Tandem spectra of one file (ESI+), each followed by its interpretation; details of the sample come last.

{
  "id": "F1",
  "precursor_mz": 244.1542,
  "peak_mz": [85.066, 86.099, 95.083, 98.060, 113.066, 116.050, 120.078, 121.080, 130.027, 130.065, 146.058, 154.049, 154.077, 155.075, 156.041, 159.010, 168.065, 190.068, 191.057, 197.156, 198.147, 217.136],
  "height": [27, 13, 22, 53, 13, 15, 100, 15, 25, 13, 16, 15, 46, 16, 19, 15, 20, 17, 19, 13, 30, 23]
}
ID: Best ion formula, uncertain: C12H22NO4+. Observed at 3.4 min.

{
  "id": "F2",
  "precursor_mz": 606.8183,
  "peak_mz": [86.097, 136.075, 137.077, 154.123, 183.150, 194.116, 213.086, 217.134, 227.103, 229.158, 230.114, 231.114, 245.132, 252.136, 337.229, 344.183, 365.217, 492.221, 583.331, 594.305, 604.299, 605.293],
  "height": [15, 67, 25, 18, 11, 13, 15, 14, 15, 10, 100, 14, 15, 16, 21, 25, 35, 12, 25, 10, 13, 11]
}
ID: Fragments with one fitting formula: 154.123 C9H16NO+, 86.097 C5H12N+. Observed at 3.4 min.

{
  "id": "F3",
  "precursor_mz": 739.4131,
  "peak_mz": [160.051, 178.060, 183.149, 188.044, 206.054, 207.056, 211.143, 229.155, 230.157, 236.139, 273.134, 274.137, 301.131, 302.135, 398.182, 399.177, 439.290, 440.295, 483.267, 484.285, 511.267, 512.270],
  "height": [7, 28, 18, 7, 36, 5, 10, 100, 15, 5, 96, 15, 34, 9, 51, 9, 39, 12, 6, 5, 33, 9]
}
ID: C37H55N8O8+; most likely C37H54N8O8 as [M+H]+. No structure assigned. A better scan would help confirm this. (p = 0.78). Observed at 3.4 min.
Annotated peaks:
- 178.060 C8H8N3O2+
- 183.149 C10H19N2O+
- 188.044 C9H6N3O2+
- 206.054 C9H8N3O3+
- 211.143 C11H19N2O2+

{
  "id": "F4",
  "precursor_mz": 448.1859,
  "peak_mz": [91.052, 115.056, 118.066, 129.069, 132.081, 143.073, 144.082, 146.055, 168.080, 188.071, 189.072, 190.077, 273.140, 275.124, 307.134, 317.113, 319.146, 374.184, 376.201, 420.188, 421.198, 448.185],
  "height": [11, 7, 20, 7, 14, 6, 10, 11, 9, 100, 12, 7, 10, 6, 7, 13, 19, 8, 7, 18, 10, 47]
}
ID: Best ion formula, uncertain: C25H26N3O5+. A better scan would help confirm this. Observed at 3.4 min.

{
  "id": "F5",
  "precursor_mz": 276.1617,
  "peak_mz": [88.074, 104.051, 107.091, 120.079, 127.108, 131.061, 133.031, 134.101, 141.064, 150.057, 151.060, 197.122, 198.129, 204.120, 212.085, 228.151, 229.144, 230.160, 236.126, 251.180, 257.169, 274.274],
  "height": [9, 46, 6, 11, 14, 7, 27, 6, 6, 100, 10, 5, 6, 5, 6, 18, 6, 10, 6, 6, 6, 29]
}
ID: Likely Met-C8:0, CCCCCCCC(=O)NC(CCSC)C(=O)O (C13H25NO3S, [M+H]+). Class: Carboxylic acids and derivatives. (p = 0.80). Observed at 3.5 min.
Annotated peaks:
- 88.074 C4H10NO+
- 104.051 C4H10NS+
- 120.079 C8H10N+
- 133.031 C5H9O2S+ (piece *C(CCSC)C(=O)O)
- 150.057 C5H12NO2S+ (piece *NC(CCSC)C(=O)O)
- 198.129 C11H20NS+
Possible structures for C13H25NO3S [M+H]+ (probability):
- 80% Met-C8:0, CCCCCCCC(=O)NC(CCSC)C(=O)O
- 20% not listed

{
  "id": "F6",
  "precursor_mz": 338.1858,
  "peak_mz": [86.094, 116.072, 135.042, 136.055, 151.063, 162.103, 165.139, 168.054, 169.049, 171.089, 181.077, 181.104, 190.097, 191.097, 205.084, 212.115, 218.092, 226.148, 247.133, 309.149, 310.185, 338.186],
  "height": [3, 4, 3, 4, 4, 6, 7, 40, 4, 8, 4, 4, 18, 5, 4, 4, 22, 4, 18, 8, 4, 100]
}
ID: Fragments with one fitting formula: 165.139 C10H17N2+, 86.094 C5H12N+. Observed at 3.5 min.

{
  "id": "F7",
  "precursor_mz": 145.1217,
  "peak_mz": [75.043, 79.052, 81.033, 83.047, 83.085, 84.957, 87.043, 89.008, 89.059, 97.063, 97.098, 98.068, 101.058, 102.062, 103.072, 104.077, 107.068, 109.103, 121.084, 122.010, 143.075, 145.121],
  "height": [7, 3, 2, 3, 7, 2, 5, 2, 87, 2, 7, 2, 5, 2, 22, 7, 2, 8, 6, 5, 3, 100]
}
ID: C8H17O2+; most likely C8H16O2 as [M+H]+. No structure assigned. Class: Fatty Acyls. A better scan would help confirm this. (p = 0.93). Observed at 3.5 min.
Annotated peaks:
- 75.043 C3H7O2+
- 83.085 C6H11+
- 87.043 C4H7O2+
- 101.058 C5H9O2+
- 145.121 precursor
Possible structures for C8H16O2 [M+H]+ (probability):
- 41% octanoate, CCCCCCCC(=O)O
- 8% 6-Methylheptanoic acid, CC(C)CCCCC(=O)O
- 5% Methyl heptanoate, CCCCCCC(=O)OC
- 4% 2-Methylheptanoic acid, CCCCCC(C)C(=O)O
- 4% 5-Methylheptanoic acid, CCC(C)CCCC(=O)O
- 38% not listed

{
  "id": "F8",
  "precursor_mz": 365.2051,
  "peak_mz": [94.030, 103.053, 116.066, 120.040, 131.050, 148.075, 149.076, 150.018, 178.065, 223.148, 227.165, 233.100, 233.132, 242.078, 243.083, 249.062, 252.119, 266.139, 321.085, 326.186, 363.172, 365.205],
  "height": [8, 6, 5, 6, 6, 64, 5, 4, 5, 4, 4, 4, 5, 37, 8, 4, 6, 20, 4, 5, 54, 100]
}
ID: Best ion formula, uncertain: C17H30N2NaO5+. Another ion of the same compound would help confirm this. Observed at 3.5 min.

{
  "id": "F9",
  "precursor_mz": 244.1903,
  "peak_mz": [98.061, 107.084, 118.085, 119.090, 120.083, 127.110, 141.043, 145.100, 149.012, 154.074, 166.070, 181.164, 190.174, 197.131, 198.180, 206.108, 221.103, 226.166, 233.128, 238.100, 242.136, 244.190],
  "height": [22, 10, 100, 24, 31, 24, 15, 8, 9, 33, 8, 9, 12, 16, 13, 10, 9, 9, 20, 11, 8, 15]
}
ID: C13H26NO3+; most likely C13H25NO3 as [M+H]+. No structure assigned. Observed at 3.5 min.

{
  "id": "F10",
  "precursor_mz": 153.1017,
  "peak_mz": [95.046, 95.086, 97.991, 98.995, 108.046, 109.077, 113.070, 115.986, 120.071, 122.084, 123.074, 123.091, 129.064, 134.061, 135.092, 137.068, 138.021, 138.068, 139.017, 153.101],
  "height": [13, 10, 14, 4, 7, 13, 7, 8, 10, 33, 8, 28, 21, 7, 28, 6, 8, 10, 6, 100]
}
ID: Best ion formula, uncertain: C8H13N2O+. Observed at 3.5 min.

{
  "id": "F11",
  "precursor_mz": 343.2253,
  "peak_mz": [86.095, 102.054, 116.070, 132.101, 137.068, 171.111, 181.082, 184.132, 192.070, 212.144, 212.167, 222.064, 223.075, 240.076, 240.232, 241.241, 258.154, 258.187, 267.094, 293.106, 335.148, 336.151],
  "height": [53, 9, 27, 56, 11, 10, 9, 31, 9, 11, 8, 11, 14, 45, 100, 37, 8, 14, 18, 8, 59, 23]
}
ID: Best ion formula, uncertain: C17H31N2O5+. A better scan would help confirm this. (p = 0.82). Observed at 3.5 min.
Annotated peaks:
- 86.095 C5H12N+
- 102.054 C4H8NO2+
- 116.070 C5H10NO2+
- 132.101 C6H14NO2+
- 171.111 C8H15N2O2+
- 181.082 C5H13N2O5+
- 184.132 C10H18NO2+
- 212.144 C15H18N+
- 240.232 C15H30NO+

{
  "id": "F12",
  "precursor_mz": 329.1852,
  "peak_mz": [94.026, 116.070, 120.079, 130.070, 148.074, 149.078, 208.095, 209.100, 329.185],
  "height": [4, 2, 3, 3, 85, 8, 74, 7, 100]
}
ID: Best ion formula, uncertain: C19H25N2O3+. (p = 0.67). Observed at 3.5 min.
Annotated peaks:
- 148.074 C9H10NO+
- 208.095 C11H14NO3+
- 329.185 precursor

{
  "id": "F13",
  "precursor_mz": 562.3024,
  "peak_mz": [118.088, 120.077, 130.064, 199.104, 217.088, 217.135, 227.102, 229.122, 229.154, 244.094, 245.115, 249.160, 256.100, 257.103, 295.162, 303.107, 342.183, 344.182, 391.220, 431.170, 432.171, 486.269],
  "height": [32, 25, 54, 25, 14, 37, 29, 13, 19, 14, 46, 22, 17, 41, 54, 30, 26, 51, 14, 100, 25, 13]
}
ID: No annotation. Observed at 3.5 min.

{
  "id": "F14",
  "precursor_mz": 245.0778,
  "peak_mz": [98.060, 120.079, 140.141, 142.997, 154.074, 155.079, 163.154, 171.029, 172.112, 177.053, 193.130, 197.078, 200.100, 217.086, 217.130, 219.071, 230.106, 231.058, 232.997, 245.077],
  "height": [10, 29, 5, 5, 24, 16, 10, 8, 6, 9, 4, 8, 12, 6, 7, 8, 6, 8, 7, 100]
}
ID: Fragments with one fitting formula: 142.997 C5H3O5+. Observed at 3.5 min.

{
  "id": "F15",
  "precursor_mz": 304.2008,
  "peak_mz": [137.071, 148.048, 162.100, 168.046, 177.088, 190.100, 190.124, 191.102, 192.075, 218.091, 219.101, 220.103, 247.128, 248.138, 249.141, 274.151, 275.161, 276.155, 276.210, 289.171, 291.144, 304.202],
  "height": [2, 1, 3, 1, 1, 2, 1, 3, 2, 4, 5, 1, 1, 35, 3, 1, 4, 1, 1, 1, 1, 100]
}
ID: C17H26N3O2+; most likely C17H25N3O2 as [M+H]+. No structure assigned. (p = 0.84). Observed at 3.5 min.
Annotated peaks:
- 137.071 C7H9N2O+
- 162.100 C9H12N3+
- 192.075 C9H10N3O2+
- 218.091 C11H12N3O2+
- 248.138 C13H18N3O2+
- 304.202 precursor

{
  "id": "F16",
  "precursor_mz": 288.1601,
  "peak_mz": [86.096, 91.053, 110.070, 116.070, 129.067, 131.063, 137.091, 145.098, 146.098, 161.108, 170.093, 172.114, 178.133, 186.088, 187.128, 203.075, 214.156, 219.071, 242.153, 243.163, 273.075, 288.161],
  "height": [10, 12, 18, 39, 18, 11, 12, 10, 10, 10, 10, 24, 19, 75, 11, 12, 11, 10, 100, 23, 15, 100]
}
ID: Losses from the precursor: CH2O2 to 242.153, C2H2O3 to 214.156. Candidate ion formulas, none certain: C17H22NO3+ (score 0.89, explains 50%). Top candidate: [M+H]+ of C17H21NO3. Assuming C17H22NO3+: fragment formulas: 242.153 C16H20NO+, 214.156 C15H20N+, 186.088 C12H12NO+, 129.067 C10H9+, 116.070 C5H10NO2+, 91.053 C7H7+, 86.096 C5H12N+. Observed at 3.6 min.

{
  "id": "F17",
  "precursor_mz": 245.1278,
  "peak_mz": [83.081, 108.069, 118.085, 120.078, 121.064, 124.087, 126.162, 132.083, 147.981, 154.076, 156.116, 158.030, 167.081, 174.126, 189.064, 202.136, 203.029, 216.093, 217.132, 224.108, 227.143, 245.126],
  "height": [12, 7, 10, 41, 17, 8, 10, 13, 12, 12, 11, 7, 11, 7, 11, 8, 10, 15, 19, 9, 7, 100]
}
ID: Composition C14H17N2O2+; not identified further. A better scan would help confirm this. Observed at 3.6 min.

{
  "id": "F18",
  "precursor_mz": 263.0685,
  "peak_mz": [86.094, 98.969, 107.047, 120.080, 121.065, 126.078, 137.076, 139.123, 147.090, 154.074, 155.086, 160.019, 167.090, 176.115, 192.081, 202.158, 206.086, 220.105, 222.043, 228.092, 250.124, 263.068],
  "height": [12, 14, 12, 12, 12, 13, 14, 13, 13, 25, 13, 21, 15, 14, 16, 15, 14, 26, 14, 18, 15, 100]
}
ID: Fragments with one fitting formula: 139.123 C8H15N2+, 86.094 C5H12N+. Observed at 3.6 min.

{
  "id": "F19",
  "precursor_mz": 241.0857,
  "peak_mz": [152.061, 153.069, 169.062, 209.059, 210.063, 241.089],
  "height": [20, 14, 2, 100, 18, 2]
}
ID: C15H13O3+; most likely C15H12O3 as [M+H]+. No structure assigned. A better scan would help confirm this. (p = 0.92). Observed at 3.6 min.
Annotated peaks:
- 153.069 C12H9+
- 209.059 C14H9O2+
Possible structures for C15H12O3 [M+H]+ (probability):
- 35% Methyl 2-benzoylbenzoate, COC(=O)c1ccccc1C(=O)c1ccccc1
- 65% not listed

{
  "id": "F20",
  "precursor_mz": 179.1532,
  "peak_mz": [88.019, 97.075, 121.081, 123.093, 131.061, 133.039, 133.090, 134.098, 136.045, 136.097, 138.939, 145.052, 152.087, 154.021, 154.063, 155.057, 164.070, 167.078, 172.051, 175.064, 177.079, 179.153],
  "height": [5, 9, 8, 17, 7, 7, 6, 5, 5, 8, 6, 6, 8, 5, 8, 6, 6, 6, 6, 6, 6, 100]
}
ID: Composition C11H19N2+; not identified further. A better scan would help confirm this. Observed at 3.6 min.

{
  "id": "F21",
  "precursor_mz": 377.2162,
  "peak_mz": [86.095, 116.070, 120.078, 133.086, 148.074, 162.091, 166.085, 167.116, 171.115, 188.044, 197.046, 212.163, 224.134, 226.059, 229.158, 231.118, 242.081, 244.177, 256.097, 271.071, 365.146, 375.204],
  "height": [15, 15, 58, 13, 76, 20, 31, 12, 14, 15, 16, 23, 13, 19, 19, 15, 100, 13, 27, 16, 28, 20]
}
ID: Fragments with one fitting formula: 116.070 C5H10NO2+, 86.095 C5H12N+. Observed at 3.6 min.

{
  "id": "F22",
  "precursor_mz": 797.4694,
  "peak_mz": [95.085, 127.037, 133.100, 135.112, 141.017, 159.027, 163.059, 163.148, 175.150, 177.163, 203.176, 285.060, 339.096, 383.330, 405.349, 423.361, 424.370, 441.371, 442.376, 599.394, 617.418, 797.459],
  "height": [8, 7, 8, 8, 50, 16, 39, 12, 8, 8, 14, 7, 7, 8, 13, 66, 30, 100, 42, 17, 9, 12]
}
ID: Tentatively Soyasaponin III, CC1(C)CC(O)C2(C)CCC3(C)C(=CCC4C5(C)CCC(OC6OC(C(=O)O)C(O)C(O)C6OC6OC(CO)C(O)C(O)C6O)C(C)(CO)C5CCC43C)C2C1 or a related isomer (C42H68O14, [M+H]+). (p = 0.52). Observed at 3.7 min.
Annotated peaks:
- 95.085 C7H11+
- 127.037 C6H7O3+
- 133.100 C10H13+
- 141.017 C6H5O4+
- 159.027 C6H7O5+
- 163.059 C6H11O5+
- 163.148 C12H19+
- 177.163 C13H21+
- 203.176 C15H23+
- 285.060 C12H13O8+
- 339.096 C23H15O3+
- 383.330 C27H43O+
- 405.349 C30H45+
- 423.361 C30H47O+
- 441.371 C30H49O2+
- 797.459 precursor
Possible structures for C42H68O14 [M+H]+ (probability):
- 38% Soyasaponin III, CC1(C)CC(O)C2(C)CCC3(C)C(=CCC4C5(C)CCC(OC6OC(C(=O)O)C(O)C(O)C6OC6OC(CO)C(O)C(O)C6O)C(C)(CO)C5CCC43C)C2C1
- 13% CC1(C)CC2C3=CCC4C5(C)CCC(OC6OC(C(=O)O)C(O)C(O)C6OC6OC(CO)C(O)C(O)C6O)C(C)(CO)C5CCC4(C)C3(C)CCC2(C)CC1O
- 49% not listed

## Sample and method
Species: Escherichia coli
Acquired on: maXis 4G
Sample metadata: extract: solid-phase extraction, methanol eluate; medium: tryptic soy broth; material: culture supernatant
Title: AMG Bloom Attack
